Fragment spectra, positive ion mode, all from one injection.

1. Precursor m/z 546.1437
76.022:3 102.038:10[C4H8NS+] 118.033:5[C4H8NOS+] 130.050:6[C5H8NO3+] 135.081:5[C9H11O+] 144.048:4 146.027:3 148.043:100[C5H10NO2S+] 149.047:5 151.039:58[C8H7O3+] 152.043:5 175.076:5[C11H11O2+] 190.054:12[C7H12NO3S+] 203.071:23[C12H11O3+] 227.083:14 229.081:3 231.065:21[C13H11O4+] 232.069:3 233.081:4 259.061:3 277.071:10[C14H13O6+] 457.183:4
Best ion formula, uncertain: C26H28NO10S+. RT = 7.1 min

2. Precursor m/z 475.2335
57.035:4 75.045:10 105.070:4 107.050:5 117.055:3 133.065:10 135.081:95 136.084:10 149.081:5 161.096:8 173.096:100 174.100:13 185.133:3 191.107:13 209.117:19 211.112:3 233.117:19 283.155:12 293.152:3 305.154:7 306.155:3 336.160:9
Low-mass fragments fit 107.050 C7H7O+, 75.045 C3H7O2+. No confident formula. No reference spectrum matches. RT = 7.1 min

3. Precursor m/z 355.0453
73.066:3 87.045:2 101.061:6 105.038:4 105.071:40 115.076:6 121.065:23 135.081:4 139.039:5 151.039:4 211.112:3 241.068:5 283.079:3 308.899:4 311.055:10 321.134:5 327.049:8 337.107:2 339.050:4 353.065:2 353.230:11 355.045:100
Losses from the precursor: CO2 to 311.055. Candidate ion formulas, none certain: C18H11O8+ (67% of fragment height); C19H15O3S2+ (76% of fragment height). Assuming C18H11O8+: assigned ions: 327.049 C17H11O7+, 311.055 C17H11O6+. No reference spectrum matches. RT = 7.1 min

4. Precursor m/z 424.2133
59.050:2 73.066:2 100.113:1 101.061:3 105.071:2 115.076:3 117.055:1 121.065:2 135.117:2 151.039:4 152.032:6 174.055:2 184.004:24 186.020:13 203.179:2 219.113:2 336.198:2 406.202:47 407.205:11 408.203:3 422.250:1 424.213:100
Candidate ion formulas, none certain: C25H30NO5+ (77% of fragment height). Assuming C25H30NO5+: fragment formulas: 406.202 C25H28NO4+, 203.179 C15H23+, 151.039 C8H7O3+, 135.117 C10H15+, 121.065 C8H9O+, 115.076 C6H11O2+, 105.071 C8H9+, 101.061 C5H9O2+. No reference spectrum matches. RT = 7.1 min

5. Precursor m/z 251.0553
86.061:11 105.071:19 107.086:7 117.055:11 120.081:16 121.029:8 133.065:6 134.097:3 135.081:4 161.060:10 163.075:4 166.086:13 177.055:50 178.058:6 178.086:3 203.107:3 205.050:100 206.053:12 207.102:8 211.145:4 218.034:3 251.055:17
Losses from the precursor: CH2O2 to 205.050, C2H2O3 to 177.055. Low-mass fragments fit 105.071 C8H9+, 86.061 C4H8NO+. No confident formula. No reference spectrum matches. RT = 7.1 min

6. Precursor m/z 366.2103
81.071:12[C6H9+] 84.045:9[C4H6NO+] 95.086:51[C7H11+] 101.060:11[C5H9O2+] 105.071:27[C8H9+] 107.086:18[C8H11+] 109.102:38[C8H13+] 115.076:25[C6H11O2+] 119.086:62[C9H11+] 121.065:17[C8H9O+] 121.102:20[C9H13+] 122.028:12[C3H8NO2S+] 130.050:59[C5H8NO3+] 133.102:30[C10H13+] 135.117:31[C10H15+] 147.117:46[C11H15+] 149.133:9[C11H17+] 161.133:64[C12H17+] 203.180:100[C15H23+] 204.184:14 263.107:25 264.110:15
Best ion formula, uncertain: C20H32NO3S+. RT = 7.2 min

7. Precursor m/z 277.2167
69.071:3 73.066:4 81.071:4[C6H9+] 93.071:3 95.086:4 105.071:10[C8H9+] 107.086:3 109.102:2 115.076:4[C6H11O2+] 120.081:3 121.065:3 121.102:3 129.055:3 135.117:3 143.071:46 144.074:5 149.023:4 219.175:100[C15H23O+ loss of C3H6O] 220.178:11 261.185:58[C17H25O2+ loss of CH4] 262.189:9 277.216:8[C18H29O2+ precursor]
Best ion formula, uncertain: C18H29O2+. RT = 7.2 min

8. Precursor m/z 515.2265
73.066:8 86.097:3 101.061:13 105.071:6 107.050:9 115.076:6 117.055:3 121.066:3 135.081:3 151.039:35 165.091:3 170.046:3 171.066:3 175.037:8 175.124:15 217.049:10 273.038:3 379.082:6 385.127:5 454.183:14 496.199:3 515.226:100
Low-mass fragments fit 135.081 C9H11O+, 121.066 C8H9O+, 117.055 C5H9O3+, 107.050 C7H7O+, 105.071 C8H9+, 101.061 C5H9O2+, 86.097 C5H12N+, 73.066 C4H9O+. No confident formula. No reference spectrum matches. RT = 7.2 min

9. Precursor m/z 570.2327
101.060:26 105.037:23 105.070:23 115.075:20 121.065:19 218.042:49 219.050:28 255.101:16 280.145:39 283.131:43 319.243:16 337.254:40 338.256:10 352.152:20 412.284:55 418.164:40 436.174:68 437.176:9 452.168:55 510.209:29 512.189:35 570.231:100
Low-mass fragments fit 105.070 C8H9+, 101.060 C5H9O2+. No confident formula. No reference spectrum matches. RT = 7.2 min

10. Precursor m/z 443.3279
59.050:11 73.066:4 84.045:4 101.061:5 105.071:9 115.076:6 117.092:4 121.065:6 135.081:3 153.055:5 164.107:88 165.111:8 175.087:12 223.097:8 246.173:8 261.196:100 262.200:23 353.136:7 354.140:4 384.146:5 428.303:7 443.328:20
Low-mass fragments fit 115.076 C6H11O2+, 105.071 C8H9+, 101.061 C5H9O2+, 59.050 C3H7O+. Candidate ion formulas, none certain: C27H43N2O3+ (74% of fragment height). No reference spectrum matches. RT = 7.2 min

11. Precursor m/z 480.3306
90.056:68[C3H8NO2+] 128.071:11[C6H10NO2+] 172.097:28[C8H14NO3+] 209.133:12[C16H17+] 213.164:14[C16H21+] 227.143:18[C16H19O+] 227.178:9 317.226:10[C24H29+] 319.242:28[C24H31+] 327.086:14 335.237:48[C24H31O+] 336.241:10 337.253:61[C24H33O+] 338.256:17 408.290:12[C27H38NO2+ loss of H8O4] 410.269:18[C26H36NO3+ loss of CH10O3] 426.300:100[C27H40NO3+ loss of 3 H2O] 427.304:33 428.276:27 429.283:9 435.108:35 436.111:13
[M+H]+ of C27H45NO6; probably Ala-CA, CC(NC(=O)CCC(C)C1CCC2C3C(O)CC4CC(O)CCC4(C)C3CC(O)C12C)C(=O)O or a near isomer. Likely class: Steroids and steroid derivatives. RT = 7.2 min

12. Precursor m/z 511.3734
76.040:6[C2H6NO2+] 117.055:3 158.081:7[C7H12NO3+] 199.149:3 209.133:6[C16H17+] 213.164:5[C16H21+] 227.143:7[C16H19O+] 227.179:3 241.195:3 319.242:19 320.246:7 337.253:49 338.256:20 412.285:100[C26H38NO3+ loss of C2H13NO3] 413.288:41 414.291:6 430.295:14[C26H40NO4+ loss of C2H11NO2] 431.299:6 456.311:3 474.210:4 474.261:5 492.223:3
Likely formula C28H47NO6 ([M+NH4]+, ion C28H51N2O6+). Likely class: Steroids and steroid derivatives. RT = 7.2 min.
Chance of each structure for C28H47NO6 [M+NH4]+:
CCOC(=O)CNC(=O)CCC(C)C1CCC2C3C(O)CC4CC(O)CCC4(C)C3CC(O)C12C: 30%
other: 70%

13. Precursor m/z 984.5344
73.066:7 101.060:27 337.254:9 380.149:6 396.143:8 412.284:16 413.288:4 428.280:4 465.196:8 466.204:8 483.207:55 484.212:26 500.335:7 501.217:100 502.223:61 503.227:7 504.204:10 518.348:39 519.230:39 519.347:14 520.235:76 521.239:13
Low-mass fragments fit 101.060 C5H9O2+, 73.066 C4H9O+. No confident formula. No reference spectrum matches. RT = 7.3 min

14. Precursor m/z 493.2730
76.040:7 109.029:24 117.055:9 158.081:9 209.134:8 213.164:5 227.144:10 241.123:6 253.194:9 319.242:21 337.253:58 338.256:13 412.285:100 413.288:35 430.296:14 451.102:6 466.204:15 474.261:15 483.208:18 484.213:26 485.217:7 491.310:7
Best ion formula, uncertain: C26H41N2O5S+. RT = 7.3 min

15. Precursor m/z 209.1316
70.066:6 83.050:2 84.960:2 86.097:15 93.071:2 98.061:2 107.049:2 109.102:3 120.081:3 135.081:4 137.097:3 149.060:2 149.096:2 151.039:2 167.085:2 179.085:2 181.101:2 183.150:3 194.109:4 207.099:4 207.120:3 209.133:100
Losses from the precursor: C2H4 to 181.101, C3H6 to 167.085. Candidate ion formulas, none certain: C8H21N2O2S+ (53% of fragment height). The first would be C8H20N2O2S as [M+H]+. Assuming C8H21N2O2S+: peaks explained: 181.101 C6H17N2O2S+, 179.085 C6H15N2O2S+, 167.085 C5H15N2O2S+, 109.102 C8H13+, 107.049 C7H7O+, 98.061 C5H8NO+, 93.071 C7H9+, 86.097 C5H12N+, 83.050 C5H7O+, 70.066 C4H8N+. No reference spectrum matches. RT = 7.3 min

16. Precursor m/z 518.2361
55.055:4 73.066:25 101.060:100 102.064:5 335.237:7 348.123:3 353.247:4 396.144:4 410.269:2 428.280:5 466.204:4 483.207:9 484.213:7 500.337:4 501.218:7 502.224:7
Low-mass fragments fit 101.060 C5H9O2+, 73.066 C4H9O+. No confident formula. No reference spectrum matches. RT = 7.3 min

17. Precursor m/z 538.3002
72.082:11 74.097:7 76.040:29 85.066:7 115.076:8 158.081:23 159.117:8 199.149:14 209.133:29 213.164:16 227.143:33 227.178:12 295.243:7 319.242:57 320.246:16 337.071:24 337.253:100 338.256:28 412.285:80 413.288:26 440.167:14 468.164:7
Low-mass fragments fit 159.117 C12H15+, 85.066 C5H9O+, 76.040 C2H6NO2+, 74.097 C4H12N+, 72.082 C4H10N+. No confident formula. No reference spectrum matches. RT = 7.3 min

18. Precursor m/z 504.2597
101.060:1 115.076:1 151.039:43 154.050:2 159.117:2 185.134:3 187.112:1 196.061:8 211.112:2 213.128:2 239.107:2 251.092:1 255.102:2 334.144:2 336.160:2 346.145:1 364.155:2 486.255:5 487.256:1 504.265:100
Candidate ion formulas, none certain: C27H38NO8+ (90% of fragment height); C24H42NO8S+ (97% of fragment height). Assuming C27H38NO8+: peaks explained: 239.107 C16H15O2+, 213.128 C15H17O+, 211.112 C15H15O+, 196.061 C9H10NO4+, 185.134 C14H17+, 159.117 C12H15+, 151.039 C8H7O3+. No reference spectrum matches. RT = 7.3 min

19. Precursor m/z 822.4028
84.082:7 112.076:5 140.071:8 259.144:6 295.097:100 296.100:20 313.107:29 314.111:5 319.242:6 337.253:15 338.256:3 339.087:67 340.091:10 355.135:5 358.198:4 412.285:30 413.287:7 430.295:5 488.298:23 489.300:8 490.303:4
Low-mass fragments fit 140.071 C7H10NO2+, 84.082 C5H10N+. No confident formula. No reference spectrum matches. RT = 7.3 min

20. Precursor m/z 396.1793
170.045:13[C7H8NO4+] 211.112:28[C15H15O+] 233.115:17 239.107:20[C16H15O2+] 263.107:100[C18H15O2+] 264.111:21 265.123:15[C18H17O2+] 267.103:12[C17H15O3+] 300.139:25[C21H18NO+ loss of C2H8O4] 303.139:19[C21H19O2+ loss of C2H7NO3] 306.149:23[C20H20NO2+ loss of C3H6O3] 308.164:20[C20H22NO2+ loss of C3H4O3] 316.133:17[C21H18NO2+ loss of C2H8O3] 318.149:75[C21H20NO2+ loss of C2H6O3] 319.157:36[C18H23O5+ loss of C5H3N] 328.133:17[C22H18NO2+ loss of CH8O3] 336.160:68[C21H22NO3+ loss of C2H4O2] 337.164:17 346.144:26[C22H20NO3+ loss of CH6O2] 364.154:30[C22H22NO4+ loss of CH4O] 377.066:11 378.170:16[C23H24NO4+ loss of H2O]
Likely formula C23H25NO5 ([M+H]+, ion C23H26NO5+). RT = 7.3 min

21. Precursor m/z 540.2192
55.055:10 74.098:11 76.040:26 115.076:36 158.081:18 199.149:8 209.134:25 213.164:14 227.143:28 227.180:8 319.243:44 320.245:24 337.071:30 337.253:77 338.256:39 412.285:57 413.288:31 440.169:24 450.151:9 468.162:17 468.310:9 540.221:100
Low-mass fragments fit 76.040 C2H6NO2+, 74.098 C4H12N+, 55.055 C4H7+. No confident formula. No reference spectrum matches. RT = 7.3 min

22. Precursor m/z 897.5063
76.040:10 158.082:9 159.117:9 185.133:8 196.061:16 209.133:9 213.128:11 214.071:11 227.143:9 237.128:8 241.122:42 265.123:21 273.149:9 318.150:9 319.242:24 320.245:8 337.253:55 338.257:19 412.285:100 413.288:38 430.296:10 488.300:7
Low-mass fragments fit 159.117 C12H15+, 76.040 C2H6NO2+. No confident formula. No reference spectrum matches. RT = 7.3 min

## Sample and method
Species: Fusarium fujikuroi
MS platform: Q Exactive
Medium: low-nitrogen ICI medium (6 mM NH4NO3)
Material: culture extract
Treatment: unconditioned medium control
Title: Fusarium
